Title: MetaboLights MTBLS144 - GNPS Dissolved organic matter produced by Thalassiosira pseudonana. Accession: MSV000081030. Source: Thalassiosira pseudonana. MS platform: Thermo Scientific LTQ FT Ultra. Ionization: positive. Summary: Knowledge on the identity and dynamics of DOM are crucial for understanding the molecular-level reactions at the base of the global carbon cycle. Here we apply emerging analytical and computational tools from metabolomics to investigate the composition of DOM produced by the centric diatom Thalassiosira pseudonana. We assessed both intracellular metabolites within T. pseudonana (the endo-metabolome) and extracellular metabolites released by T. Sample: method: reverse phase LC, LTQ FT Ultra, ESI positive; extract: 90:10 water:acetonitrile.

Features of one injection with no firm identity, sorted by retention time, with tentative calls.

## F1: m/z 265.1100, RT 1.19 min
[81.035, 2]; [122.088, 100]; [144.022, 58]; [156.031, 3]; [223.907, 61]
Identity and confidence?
Tentative composition C12H17N4OS+. A better scan would help confirm this.

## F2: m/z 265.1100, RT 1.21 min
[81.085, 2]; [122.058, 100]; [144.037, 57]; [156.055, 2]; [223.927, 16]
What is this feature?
[M]+ of C12H17N4OS; best candidate, uncertain: Thiamine, Cc1ncc(C[n+]2csc(CCO)c2C)c(N)n1. A better scan would help confirm this. Confidence 0.61.
Possible structures for C12H17N4OS [M]+ (probability): 61% Thiamine, Cc1ncc(C[n+]2csc(CCO)c2C)c(N)n1 | 3% Cc1nc(N)cc(C[n+]2csc(CCO)c2C)n1 | 36% not listed

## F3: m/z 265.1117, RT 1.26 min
[81.063, 2]; [122.065, 100] [C4H12NOS+]; [127.028, 4]; [139.022, 11] [C7H7OS+]; [144.013, 57]; [155.982, 2]
What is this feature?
Tentative composition C12H17N4OS+. A better scan would help confirm this. Confidence 0.64.

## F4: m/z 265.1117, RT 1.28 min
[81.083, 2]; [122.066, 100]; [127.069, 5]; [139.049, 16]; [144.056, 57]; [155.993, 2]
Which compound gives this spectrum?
Tentative composition C12H17N4OS+. A better scan would help confirm this. Much of the strong signal is not assigned to this ion.

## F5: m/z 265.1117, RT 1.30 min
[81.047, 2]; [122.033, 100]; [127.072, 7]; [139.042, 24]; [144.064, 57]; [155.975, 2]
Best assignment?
Tentative composition C12H17N4OS+. A better scan would help confirm this. Much of the strong signal is not assigned to this ion.

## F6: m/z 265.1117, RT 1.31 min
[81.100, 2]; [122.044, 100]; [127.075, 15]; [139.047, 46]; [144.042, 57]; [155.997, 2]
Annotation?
Tentative composition C12H17N4OS+. A better scan would help confirm this. Confidence 0.73.

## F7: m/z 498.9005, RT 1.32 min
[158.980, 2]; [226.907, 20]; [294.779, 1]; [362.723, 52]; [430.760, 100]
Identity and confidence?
Likely inorganic or metal-containing ion. Confidence 0.65.

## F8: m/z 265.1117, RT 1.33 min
[81.074, 2]; [122.085, 100]; [127.022, 23] [C6H7OS+]; [139.069, 68]; [144.024, 56] [C4H6N3OS+]; [156.003, 2]
Identity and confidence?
[M]+ of C12H17N4OS; best candidate, uncertain: Thiamine, Cc1ncc(C[n+]2csc(CCO)c2C)c(N)n1. A better scan would help confirm this. Confidence 0.61.
Possible structures for C12H17N4OS [M]+ (probability): 61% Thiamine, Cc1ncc(C[n+]2csc(CCO)c2C)c(N)n1 | 4% Cc1nc(N)cc(C[n+]2csc(CCO)c2C)n1 | 35% not listed

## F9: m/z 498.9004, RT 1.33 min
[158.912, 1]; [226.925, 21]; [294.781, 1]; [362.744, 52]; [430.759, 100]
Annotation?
Likely inorganic or metal-containing ion. Confidence 0.65.

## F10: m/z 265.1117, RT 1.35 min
[81.083, 1]; [122.061, 100] [C7H8NO+]; [127.039, 19]; [139.007, 59] [C4H3N4S+]; [144.029, 55]; [155.970, 3]
Annotation?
[M]+ of C12H17N4OS; best candidate, uncertain: Thiamine, Cc1ncc(C[n+]2csc(CCO)c2C)c(N)n1. A better scan would help confirm this. Confidence 0.61.
Possible structures for C12H17N4OS [M]+ (probability): 61% Thiamine, Cc1ncc(C[n+]2csc(CCO)c2C)c(N)n1 | 4% Cc1nc(N)cc(C[n+]2csc(CCO)c2C)n1 | 35% not listed

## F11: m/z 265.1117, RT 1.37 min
[81.015, 2]; [122.098, 100] [C8H12N+]; [127.042, 13]; [139.079, 39]; [144.014, 53]; [156.094, 2]
Best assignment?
[M]+ of C12H17N4OS; best candidate, uncertain: Thiamine, Cc1ncc(C[n+]2csc(CCO)c2C)c(N)n1. A better scan would help confirm this. Confidence 0.61.
Possible structures for C12H17N4OS [M]+ (probability): 61% Thiamine, Cc1ncc(C[n+]2csc(CCO)c2C)c(N)n1 | 4% Cc1nc(N)cc(C[n+]2csc(CCO)c2C)n1 | 35% not listed

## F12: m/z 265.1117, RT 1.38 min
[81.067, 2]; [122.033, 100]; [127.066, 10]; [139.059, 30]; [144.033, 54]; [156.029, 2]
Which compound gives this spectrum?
Tentative composition C12H17N4OS+. A better scan would help confirm this. Much of the strong signal is not assigned to this ion.

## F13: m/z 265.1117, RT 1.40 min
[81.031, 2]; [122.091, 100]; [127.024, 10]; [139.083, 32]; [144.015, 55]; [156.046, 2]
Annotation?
Tentative composition C12H17N4OS+. A better scan would help confirm this. Much of the strong signal is not assigned to this ion.

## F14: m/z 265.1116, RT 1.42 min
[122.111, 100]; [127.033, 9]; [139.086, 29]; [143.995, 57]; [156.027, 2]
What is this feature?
Ion formula C12H17N4OS+; adduct and structure open. A better scan would help confirm this. Much of the strong signal is not assigned to this ion.

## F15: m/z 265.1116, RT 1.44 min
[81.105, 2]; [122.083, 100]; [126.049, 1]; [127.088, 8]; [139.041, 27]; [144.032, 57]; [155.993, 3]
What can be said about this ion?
[M]+ of C12H17N4OS; best candidate, uncertain: Thiamine, Cc1ncc(C[n+]2csc(CCO)c2C)c(N)n1. A better scan would help confirm this. Confidence 0.60.
Possible structures for C12H17N4OS [M]+ (probability): 60% Thiamine, Cc1ncc(C[n+]2csc(CCO)c2C)c(N)n1 | 3% Cc1nc(N)cc(C[n+]2csc(CCO)c2C)n1 | 37% not listed

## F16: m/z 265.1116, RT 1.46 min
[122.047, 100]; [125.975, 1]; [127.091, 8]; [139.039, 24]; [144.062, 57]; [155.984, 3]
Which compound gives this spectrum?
Likely Thiamine, Cc1ncc(C[n+]2csc(CCO)c2C)c(N)n1 (C12H17N4OS, [M]+). Likely class: Diazines. A better scan would help confirm this. Confidence 0.73.
Possible structures for C12H17N4OS [M]+ (probability): 73% Thiamine, Cc1ncc(C[n+]2csc(CCO)c2C)c(N)n1 | 5% Cc1nc(N)cc(C[n+]2csc(CCO)c2C)n1 | 22% not listed

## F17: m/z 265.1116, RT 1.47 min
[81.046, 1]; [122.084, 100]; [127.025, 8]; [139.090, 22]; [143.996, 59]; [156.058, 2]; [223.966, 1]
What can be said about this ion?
Likely Thiamine, Cc1ncc(C[n+]2csc(CCO)c2C)c(N)n1 (C12H17N4OS, [M]+). Likely class: Diazines. A better scan would help confirm this. Confidence 0.73.
Possible structures for C12H17N4OS [M]+ (probability): 73% Thiamine, Cc1ncc(C[n+]2csc(CCO)c2C)c(N)n1 | 5% Cc1nc(N)cc(C[n+]2csc(CCO)c2C)n1 | 22% not listed

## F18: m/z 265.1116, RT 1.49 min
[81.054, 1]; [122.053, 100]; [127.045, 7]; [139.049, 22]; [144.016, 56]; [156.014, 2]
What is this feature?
Tentative composition C12H17N4OS+. A better scan would help confirm this. Much of the strong signal is not assigned to this ion.

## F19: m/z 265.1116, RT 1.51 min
[81.090, 1]; [122.064, 100] [C4H12NOS+]; [127.051, 8]; [139.069, 20]; [144.024, 56] [C4H6N3OS+]; [156.033, 3]
Identity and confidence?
[M]+ of C12H17N4OS; best candidate, uncertain: Thiamine, Cc1ncc(C[n+]2csc(CCO)c2C)c(N)n1. A better scan would help confirm this. Confidence 0.57.
Possible structures for C12H17N4OS [M]+ (probability): 57% Thiamine, Cc1ncc(C[n+]2csc(CCO)c2C)c(N)n1 | 4% Cc1nc(N)cc(C[n+]2csc(CCO)c2C)n1 | 39% not listed

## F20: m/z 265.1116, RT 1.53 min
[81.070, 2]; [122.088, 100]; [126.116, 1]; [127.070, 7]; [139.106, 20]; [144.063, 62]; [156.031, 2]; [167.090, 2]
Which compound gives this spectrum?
Tentative composition C12H17N4OS+. A better scan would help confirm this.

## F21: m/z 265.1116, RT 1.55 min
[81.050, 2]; [122.110, 100]; [127.030, 7]; [139.096, 22] [C6H11N4+]; [144.018, 60]; [156.059, 2]; [167.029, 1]; [223.957, 1]; [237.061, 1]
Which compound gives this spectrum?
[M]+ of C12H17N4OS; best candidate, uncertain: Thiamine, Cc1ncc(C[n+]2csc(CCO)c2C)c(N)n1. A better scan would help confirm this. Confidence 0.60.
Possible structures for C12H17N4OS [M]+ (probability): 60% Thiamine, Cc1ncc(C[n+]2csc(CCO)c2C)c(N)n1 | 3% Cc1nc(N)cc(C[n+]2csc(CCO)c2C)n1 | 37% not listed

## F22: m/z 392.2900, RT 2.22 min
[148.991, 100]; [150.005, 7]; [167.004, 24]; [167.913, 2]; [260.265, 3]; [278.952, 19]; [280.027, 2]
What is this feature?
Likely siloxane background ion. A better scan would help confirm this. Confidence 0.93.

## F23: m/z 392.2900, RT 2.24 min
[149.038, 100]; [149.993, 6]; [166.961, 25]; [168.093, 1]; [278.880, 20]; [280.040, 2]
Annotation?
Likely siloxane background ion. A better scan would help confirm this. Confidence 0.93.

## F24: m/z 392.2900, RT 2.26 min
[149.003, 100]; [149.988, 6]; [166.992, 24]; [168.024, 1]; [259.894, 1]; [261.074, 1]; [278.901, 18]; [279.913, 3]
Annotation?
Likely siloxane background ion. A better scan would help confirm this. Confidence 0.93.

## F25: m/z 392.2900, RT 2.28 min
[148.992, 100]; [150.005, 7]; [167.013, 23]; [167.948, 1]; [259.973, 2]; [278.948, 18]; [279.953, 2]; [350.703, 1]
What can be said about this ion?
Likely siloxane background ion. A better scan would help confirm this. Confidence 0.93.

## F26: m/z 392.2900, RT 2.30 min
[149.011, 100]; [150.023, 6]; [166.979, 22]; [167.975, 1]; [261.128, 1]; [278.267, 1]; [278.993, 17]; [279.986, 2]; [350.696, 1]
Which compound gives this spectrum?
Likely siloxane background ion. A better scan would help confirm this. Confidence 0.93.

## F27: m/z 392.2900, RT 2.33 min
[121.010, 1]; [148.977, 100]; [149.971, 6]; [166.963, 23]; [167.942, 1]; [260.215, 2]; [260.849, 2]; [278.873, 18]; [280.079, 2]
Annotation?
Likely siloxane background ion. A better scan would help confirm this. Confidence 0.93.

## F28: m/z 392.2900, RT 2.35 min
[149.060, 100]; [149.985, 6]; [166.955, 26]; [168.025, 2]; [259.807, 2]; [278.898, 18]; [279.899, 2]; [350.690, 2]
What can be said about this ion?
Likely siloxane background ion. A better scan would help confirm this. Confidence 0.93.

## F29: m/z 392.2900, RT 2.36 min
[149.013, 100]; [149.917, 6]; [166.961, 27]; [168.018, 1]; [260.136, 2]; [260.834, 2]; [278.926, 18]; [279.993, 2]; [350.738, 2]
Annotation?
Likely siloxane background ion. A better scan would help confirm this. Confidence 0.93.
